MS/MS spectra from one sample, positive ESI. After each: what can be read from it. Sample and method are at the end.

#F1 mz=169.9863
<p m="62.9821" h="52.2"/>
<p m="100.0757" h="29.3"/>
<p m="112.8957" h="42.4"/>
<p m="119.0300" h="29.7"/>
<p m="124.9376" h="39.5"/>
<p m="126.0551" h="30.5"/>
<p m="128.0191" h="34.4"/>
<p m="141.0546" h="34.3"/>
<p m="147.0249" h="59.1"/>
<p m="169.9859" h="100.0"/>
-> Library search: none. No formula scored well. RT = 0.3 min

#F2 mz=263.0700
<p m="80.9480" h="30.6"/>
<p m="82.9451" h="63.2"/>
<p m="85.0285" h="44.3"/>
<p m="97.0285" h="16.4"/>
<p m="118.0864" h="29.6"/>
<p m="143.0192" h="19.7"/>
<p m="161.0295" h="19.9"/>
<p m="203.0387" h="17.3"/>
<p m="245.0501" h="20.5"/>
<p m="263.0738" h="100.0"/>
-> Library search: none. No formula scored well. Fragments with one fitting formula: 118.0864 C5H12NO2+, 97.0285 C5H5O2+, 85.0285 C4H5O2+. RT = 0.3 min

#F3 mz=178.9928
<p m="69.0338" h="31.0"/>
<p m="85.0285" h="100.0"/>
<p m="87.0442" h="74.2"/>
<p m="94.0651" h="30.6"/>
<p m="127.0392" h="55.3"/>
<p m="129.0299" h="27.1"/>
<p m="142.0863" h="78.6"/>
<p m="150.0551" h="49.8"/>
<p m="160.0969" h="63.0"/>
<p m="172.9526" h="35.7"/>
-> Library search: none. No formula scored well. RT = 0.3 min

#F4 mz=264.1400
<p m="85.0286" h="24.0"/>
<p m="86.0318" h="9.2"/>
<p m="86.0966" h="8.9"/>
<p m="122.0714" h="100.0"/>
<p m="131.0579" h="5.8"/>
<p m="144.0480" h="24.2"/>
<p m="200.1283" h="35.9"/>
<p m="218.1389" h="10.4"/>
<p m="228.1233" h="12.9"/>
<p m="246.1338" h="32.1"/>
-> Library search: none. No formula scored well. Fragments with one fitting formula: 86.0966 C5H12N+. RT = 0.4 min

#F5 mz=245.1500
<p m="61.0401" h="100.0"/>
<p m="83.0493" h="18.7"/> C5H7O+
<p m="99.0442" h="24.9"/> C5H7O2+
<p m="136.0754" h="18.5"/> C8H10NO+
<p m="151.0392" h="24.1"/>
<p m="151.0755" h="47.0"/> C9H11O2+ (loss of C2H10N2O2)
<p m="164.0705" h="87.0"/> C9H10NO2+ (loss of C2H11NO2)
<p m="169.0861" h="49.0"/> C9H13O3+ (loss of C2H8N2O)
<p m="182.0813" h="59.2"/> C9H12NO3+ (loss of C2H9NO)
<p m="193.0859" h="17.6"/>
-> Ion formula probably C11H21N2O4+. This ion alone may not settle the call. RT = 0.8 min

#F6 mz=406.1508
<p m="104.0708" h="12.5"/> C4H10NO2+
<p m="123.0441" h="11.4"/> C7H7O2+
<p m="139.0395" h="6.4"/> C7H7O3+
<p m="151.0394" h="65.5"/> C8H7O3+
<p m="165.0559" h="7.3"/>
<p m="181.0838" h="75.5"/>
<p m="238.1959" h="6.5"/>
<p m="249.0737" h="20.3"/>
<p m="303.0860" h="100.0"/> C16H15O6+
<p m="304.0898" h="20.7"/>
-> Likely formula C20H23NO8 ([M+H]+, ion C20H24NO8+). Likely class: Flavonoids. RT = 1.0 min.
Ranked candidates for C20H23NO8 [M+H]+: O=C(O)CCCNCc1c(O)cc(O)c2c1OC(c1ccc(O)c(O)c1)C(O)C2 (in silico) (20%); other (80%)

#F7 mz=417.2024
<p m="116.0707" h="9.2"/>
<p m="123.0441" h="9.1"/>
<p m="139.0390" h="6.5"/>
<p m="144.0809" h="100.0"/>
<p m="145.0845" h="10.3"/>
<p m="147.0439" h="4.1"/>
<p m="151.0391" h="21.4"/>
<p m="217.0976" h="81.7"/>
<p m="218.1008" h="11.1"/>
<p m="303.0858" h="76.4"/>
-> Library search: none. Tentative formulas, best first: C22H29N2O6+ (score 0.49, explains 88%). Fragments with one fitting formula: 144.0809 C10H10N+, 116.0707 C5H10NO2+. RT = 1.5 min

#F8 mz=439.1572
<p m="106.0650" h="34.5"/>
<p m="123.0439" h="29.2"/> C7H7O2+
<p m="137.0599" h="59.9"/> C8H9O2+
<p m="139.0390" h="32.6"/> C7H7O3+
<p m="140.0684" h="100.0"/>
<p m="160.0425" h="22.4"/>
<p m="178.0867" h="59.6"/>
<p m="181.0497" h="28.5"/> C9H9O4+
<p m="277.1068" h="31.8"/> C15H17O5+
<p m="439.1576" h="93.6"/> C19H28NaO10+ precursor
-> Likely formula C19H28O10 ([M+Na]+, ion C19H28NaO10+). This ion alone may not settle the call. RT = 1.7 min

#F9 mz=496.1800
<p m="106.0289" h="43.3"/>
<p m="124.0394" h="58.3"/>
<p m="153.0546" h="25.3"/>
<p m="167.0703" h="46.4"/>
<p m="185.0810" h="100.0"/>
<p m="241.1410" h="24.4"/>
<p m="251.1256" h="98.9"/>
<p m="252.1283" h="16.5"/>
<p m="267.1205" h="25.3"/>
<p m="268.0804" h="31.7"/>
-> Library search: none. Tentative formulas, best first: C21H31NNaO11+ (score 0.25, explains 96%). Fragments with one fitting formula: 124.0394 C6H6NO2+. RT = 1.7 min

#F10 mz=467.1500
<p m="89.0599" h="23.9"/> C4H9O2+
<p m="124.0397" h="38.4"/>
<p m="139.0391" h="58.6"/> C7H7O3+
<p m="151.0393" h="43.8"/> C8H7O3+
<p m="167.0706" h="45.8"/> C9H11O3+
<p m="169.0500" h="23.9"/> C8H9O4+
<p m="181.0500" h="55.3"/> C9H9O4+
<p m="213.1118" h="34.3"/> C11H17O4+
<p m="303.0862" h="31.4"/>
<p m="467.1522" h="100.0"/> C20H28NaO11+ precursor
-> Likely formula C20H28O11 ([M+Na]+, ion C20H28NaO11+). This ion alone may not settle the call. RT = 1.7 min

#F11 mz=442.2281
<p m="140.0681" h="39.9"/>
<p m="154.1226" h="83.1"/> C9H16NO+
<p m="172.1334" h="87.5"/> C9H18NO2+
<p m="181.1225" h="42.4"/> C11H17O2+
<p m="195.0993" h="51.1"/>
<p m="215.1396" h="39.6"/>
<p m="227.1282" h="67.5"/> C12H19O4+
<p m="229.0748" h="100.0"/> C13H11NO3+•
<p m="263.1501" h="33.3"/> C12H23O6+
<p m="383.1729" h="37.8"/>
-> Ion formula probably C18H36NO11+. RT = 1.9 min

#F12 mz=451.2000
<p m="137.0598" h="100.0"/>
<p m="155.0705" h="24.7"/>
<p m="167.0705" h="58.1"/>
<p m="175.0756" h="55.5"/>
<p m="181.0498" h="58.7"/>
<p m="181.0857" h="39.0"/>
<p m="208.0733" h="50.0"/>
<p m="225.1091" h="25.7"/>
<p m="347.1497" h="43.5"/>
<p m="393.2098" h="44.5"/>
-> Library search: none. No formula scored well. Fragments with one fitting formula: 155.0705 C8H11O3+. RT = 1.9 min

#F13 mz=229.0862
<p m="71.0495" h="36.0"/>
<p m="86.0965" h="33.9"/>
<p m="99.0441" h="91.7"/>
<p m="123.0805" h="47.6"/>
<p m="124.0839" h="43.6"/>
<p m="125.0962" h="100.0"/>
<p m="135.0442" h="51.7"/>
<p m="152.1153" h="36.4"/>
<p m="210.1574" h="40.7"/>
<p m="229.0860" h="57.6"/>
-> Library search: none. No formula scored well. Fragments with one fitting formula: 86.0965 C5H12N+, 71.0495 C4H7O+. Commonly read as 86.0965 (leucine or isoleucine immonium), though other structures fit. RT = 2.0 min

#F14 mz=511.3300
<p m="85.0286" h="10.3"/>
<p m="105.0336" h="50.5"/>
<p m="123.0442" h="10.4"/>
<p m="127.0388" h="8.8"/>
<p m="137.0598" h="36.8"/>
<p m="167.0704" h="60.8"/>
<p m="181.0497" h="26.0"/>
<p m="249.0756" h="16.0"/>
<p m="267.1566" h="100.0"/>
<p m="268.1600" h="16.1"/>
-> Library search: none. No formula scored well. Fragments with one fitting formula: 123.0442 C7H7O2+, 85.0286 C4H5O2+. RT = 2.2 min

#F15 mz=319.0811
<p m="99.0441" h="89.0"/> C5H7O2+
<p m="101.0598" h="38.3"/> C5H9O2+
<p m="107.0492" h="24.8"/> C7H7O+
<p m="121.1012" h="38.2"/>
<p m="139.1118" h="23.1"/>
<p m="163.1119" h="22.5"/>
<p m="167.0341" h="100.0"/> C8H7O4+
<p m="245.1384" h="52.2"/>
<p m="283.1537" h="29.7"/>
<p m="301.1638" h="25.1"/>
-> Likely formula C16H14O7 ([M+H]+, ion C16H15O7+). Likely class: Flavonoids. RT = 2.2 min.
Ranked candidates for C16H14O7 [M+H]+: O=Cc1c(O)cc(O)c2c1OC(c1ccc(O)c(O)c1)C(O)C2 (9%); O=Cc1c(O)cc2c(c1O)CC(O)C(c1ccc(O)c(O)c1)O2 (8%); other (83%)

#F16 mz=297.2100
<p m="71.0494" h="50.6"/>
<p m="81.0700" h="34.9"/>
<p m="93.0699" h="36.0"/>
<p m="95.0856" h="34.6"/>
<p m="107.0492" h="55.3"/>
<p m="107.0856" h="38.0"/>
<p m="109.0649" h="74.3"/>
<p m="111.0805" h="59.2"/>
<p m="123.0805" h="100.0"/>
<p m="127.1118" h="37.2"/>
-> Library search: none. No formula scored well. Fragments with one fitting formula: 107.0856 C8H11+, 95.0856 C7H11+, 93.0699 C7H9+, 81.0700 C6H9+, 71.0494 C4H7O+. RT = 2.7 min

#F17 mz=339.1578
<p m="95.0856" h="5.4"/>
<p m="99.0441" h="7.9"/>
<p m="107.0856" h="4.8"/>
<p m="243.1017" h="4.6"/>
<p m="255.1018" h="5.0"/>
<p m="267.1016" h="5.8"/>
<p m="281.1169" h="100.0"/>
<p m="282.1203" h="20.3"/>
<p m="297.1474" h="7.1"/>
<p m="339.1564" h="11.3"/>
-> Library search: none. Tentative formulas, best first: C21H23O4+ (score 0.36, explains 91%). Fragments with one fitting formula: 95.0856 C7H11+. RT = 3.0 min

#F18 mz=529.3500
<p m="71.0495" h="51.7"/> C4H7O+
<p m="81.0701" h="44.3"/> C6H9+
<p m="89.0598" h="66.1"/>
<p m="93.0700" h="78.7"/> C7H9+
<p m="95.0856" h="52.1"/> C7H11+
<p m="99.0441" h="84.5"/> C5H7O2+
<p m="107.0857" h="55.7"/> C8H11+
<p m="109.1013" h="53.1"/> C8H13+
<p m="125.0962" h="60.0"/> C8H13O+
<p m="529.3545" h="100.0"/> C32H49O6+ precursor
-> Ion formula probably C32H49O6+. This scan alone may not settle the call. RT = 4.0 min

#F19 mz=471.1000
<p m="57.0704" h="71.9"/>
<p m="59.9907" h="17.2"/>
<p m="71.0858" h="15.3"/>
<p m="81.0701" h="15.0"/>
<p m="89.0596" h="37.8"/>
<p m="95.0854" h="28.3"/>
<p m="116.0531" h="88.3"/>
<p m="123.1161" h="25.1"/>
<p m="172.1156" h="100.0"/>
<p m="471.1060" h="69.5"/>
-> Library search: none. No formula scored well. Fragments with one fitting formula: 123.1161 C9H15+, 95.0854 C7H11+, 89.0596 C4H9O2+, 81.0701 C6H9+, 71.0858 C5H11+, 57.0704 C4H9+. Commonly read as 89.0596 (polyethylene glycol unit), though other structures fit. RT = 5.4 min

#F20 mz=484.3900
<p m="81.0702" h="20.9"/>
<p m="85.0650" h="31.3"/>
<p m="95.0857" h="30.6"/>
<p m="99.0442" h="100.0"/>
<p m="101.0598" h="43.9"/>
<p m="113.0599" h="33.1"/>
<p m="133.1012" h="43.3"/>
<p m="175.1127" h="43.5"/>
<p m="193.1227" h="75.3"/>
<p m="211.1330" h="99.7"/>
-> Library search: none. No formula scored well. Fragments with one fitting formula: 133.1012 C10H13+, 113.0599 C6H9O2+, 99.0442 C5H7O2+, 95.0857 C7H11+, 85.0650 C5H9O+, 81.0702 C6H9+. RT = 5.6 min

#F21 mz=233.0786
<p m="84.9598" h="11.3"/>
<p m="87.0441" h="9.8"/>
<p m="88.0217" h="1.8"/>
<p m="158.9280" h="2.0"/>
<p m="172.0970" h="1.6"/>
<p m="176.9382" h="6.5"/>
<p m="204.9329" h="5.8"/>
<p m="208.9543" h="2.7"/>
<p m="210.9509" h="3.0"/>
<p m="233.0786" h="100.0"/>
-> Likely inorganic or metal-containing ion. This scan alone may not settle the call. RT = 9.0 min

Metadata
Organism: Homo sapiens
Mass spectrometer: Q Exactive
Method: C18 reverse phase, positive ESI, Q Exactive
Material: oral cavity swab
Extract: ethanol-water (9:1)
Time: day 4
Keywords: SEED, untargeted metabolomics, fecal
MassIVE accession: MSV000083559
